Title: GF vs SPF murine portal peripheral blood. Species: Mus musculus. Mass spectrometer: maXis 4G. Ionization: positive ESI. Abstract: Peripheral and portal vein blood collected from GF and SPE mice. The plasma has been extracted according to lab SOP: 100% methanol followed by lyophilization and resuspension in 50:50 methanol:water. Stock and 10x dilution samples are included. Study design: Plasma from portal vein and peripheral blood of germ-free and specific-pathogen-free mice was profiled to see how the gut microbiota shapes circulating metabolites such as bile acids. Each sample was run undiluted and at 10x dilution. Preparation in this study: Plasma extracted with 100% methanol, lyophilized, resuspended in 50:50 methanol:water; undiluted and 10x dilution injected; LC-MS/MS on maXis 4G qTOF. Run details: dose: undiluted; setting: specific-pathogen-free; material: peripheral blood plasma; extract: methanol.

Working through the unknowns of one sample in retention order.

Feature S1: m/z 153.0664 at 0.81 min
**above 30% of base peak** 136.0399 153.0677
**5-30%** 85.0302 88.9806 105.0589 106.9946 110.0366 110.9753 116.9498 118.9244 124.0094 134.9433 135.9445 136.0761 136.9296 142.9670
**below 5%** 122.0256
The ion is C7H9N2O2+. This scan alone may not settle the call.

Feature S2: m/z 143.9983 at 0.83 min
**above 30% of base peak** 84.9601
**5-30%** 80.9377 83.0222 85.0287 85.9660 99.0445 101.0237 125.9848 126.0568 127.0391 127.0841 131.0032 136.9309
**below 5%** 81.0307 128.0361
No formula scored well. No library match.

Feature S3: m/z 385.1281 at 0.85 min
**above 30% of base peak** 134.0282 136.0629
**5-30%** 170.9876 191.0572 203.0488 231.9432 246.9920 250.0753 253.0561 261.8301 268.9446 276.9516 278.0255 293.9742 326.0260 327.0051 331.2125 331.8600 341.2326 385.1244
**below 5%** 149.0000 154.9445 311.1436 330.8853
[M+H]+ of C14H20N6O5S; best candidate, uncertain: S-adenosylhomocysteine, Nc1ncnc2c1ncn2C1OC(CSCCC(N)C(=O)O)C(O)C1O.
Peak assignments: m/z 134.0282 C4H8NO2S+; m/z 136.0629 C5H6N5+; m/z 170.9876 C5H3N2O3S+; m/z 191.0572 C8H7N4O2+; m/z 250.0753 C9H16NO5S+; m/z 253.0561 C13H9N4S+; m/z 278.0255 C11H8N3O4S+
Possible structures for C14H20N6O5S [M+H]+ (probability): S-adenosylhomocysteine, Nc1ncnc2c1ncn2C1OC(CSCCC(N)C(=O)O)C(O)C1O 0.56; Nc1ncnc2c1ncn2C1OC(C(S)CCC(N)C(=O)O)C(O)C1O 0.03; not listed 0.41

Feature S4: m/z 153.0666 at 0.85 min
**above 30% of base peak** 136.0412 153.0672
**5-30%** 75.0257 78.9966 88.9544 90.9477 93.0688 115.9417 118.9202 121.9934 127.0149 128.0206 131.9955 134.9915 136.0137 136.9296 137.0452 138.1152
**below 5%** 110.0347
Tentative composition C7H9N2O2+. This scan alone may not settle the call.

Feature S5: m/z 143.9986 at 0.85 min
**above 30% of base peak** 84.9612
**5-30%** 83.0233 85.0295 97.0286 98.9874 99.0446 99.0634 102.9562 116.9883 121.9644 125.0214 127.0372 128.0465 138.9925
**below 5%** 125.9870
Likely inorganic or metal-containing ion. This scan alone may not settle the call.

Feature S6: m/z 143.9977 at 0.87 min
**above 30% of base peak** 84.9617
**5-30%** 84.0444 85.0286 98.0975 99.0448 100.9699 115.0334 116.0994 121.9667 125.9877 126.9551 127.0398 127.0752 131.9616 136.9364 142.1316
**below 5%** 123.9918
Tentative composition C3H8Cl2NO+.
Peak assignments: m/z 84.9617 CH3Cl2+ (loss of C2H5NO); m/z 125.9877 C3H6Cl2N+ (loss of H2O)
Possible structures for C3H7Cl2NO [M+H]+ (probability): 2-amino-1,1-dichloropropan-1-ol, CC(N)C(O)(Cl)Cl 0.29; 1-amino-1,1-dichloropropan-2-ol, CC(O)C(N)(Cl)Cl 0.09; 3-amino-1,1-dichloropropan-2-ol, NCC(O)C(Cl)Cl 0.07; not listed 0.55

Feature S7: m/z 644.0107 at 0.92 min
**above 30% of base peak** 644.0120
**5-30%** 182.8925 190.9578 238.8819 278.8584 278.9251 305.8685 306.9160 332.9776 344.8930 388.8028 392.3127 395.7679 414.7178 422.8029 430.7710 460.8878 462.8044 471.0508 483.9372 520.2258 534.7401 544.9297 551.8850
Likely inorganic or metal-containing ion.

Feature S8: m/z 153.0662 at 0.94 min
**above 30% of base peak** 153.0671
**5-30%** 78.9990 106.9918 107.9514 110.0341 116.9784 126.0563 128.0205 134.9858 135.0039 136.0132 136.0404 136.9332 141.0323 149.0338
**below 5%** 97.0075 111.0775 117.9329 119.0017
Ion C7H9N2O2+, likely [M+H]+ of C7H8N2O2; structure open.

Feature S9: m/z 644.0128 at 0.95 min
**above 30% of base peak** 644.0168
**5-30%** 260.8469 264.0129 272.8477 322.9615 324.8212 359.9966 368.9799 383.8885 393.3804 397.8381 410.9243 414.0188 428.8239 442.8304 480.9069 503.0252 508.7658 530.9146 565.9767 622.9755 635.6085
Likely inorganic or metal-containing ion.

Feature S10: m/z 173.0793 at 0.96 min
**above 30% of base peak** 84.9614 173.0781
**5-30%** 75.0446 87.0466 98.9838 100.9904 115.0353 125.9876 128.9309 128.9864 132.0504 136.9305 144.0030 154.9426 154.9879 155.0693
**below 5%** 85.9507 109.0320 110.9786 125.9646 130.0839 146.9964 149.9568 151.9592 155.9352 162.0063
Likely inorganic or metal-containing ion. This scan alone may not settle the call.

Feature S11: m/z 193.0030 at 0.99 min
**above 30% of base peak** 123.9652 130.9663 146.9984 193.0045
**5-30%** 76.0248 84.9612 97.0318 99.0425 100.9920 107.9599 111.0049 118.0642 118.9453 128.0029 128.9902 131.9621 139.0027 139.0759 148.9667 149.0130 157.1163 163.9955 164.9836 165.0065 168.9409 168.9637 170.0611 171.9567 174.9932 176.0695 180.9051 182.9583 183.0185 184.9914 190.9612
Neutral losses: H2O to 174.9932, CO2 to 149.0130, CH2O2 to 146.9984. No formula scored well. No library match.

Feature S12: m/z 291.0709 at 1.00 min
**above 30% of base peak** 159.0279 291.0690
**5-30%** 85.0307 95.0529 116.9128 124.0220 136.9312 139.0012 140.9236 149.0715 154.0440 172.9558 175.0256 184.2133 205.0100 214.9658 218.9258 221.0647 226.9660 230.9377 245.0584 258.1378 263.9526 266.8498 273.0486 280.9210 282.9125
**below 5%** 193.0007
[M+Na]+ of C10H12N4O5; best candidate, uncertain: Inosine, O=c1nc[nH]c2c1ncn2C1OC(CO)C(O)C1O. Another ion of the same compound would help confirm this.
Peak assignments: m/z 139.0012 C4H4NaO4+; m/z 149.0715 C8H9N2O+; m/z 291.0690 precursor

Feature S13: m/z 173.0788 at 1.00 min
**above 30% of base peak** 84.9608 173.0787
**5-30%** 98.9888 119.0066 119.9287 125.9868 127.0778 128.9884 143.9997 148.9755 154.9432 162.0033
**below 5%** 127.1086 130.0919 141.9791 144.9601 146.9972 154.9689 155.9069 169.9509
Likely inorganic or metal-containing ion. This scan alone may not settle the call.

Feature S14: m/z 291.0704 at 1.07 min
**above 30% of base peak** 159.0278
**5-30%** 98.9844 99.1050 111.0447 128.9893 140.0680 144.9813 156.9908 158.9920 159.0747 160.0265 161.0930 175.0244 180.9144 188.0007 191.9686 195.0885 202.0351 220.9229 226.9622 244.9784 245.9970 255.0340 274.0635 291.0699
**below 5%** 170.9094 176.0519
Tentative composition C10H12N4NaO5+. Another ion of the same compound would help confirm this.
Peak assignments: m/z 111.0447 C6H7O2+; m/z 158.9920 C4N4NaO2+; m/z 175.0244 C5H4N4NaO2+; m/z 195.0885 C8H11N4O2+ (loss of C2HNaO3); m/z 291.0699 precursor

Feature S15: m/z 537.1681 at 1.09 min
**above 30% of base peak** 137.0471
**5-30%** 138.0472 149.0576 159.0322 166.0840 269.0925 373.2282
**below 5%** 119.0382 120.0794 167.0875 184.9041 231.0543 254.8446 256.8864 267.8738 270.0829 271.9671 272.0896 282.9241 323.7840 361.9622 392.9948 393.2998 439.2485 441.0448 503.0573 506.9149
Tentative composition C20H25N8O10+.
Peak assignments: m/z 137.0471 C5H5N4O+
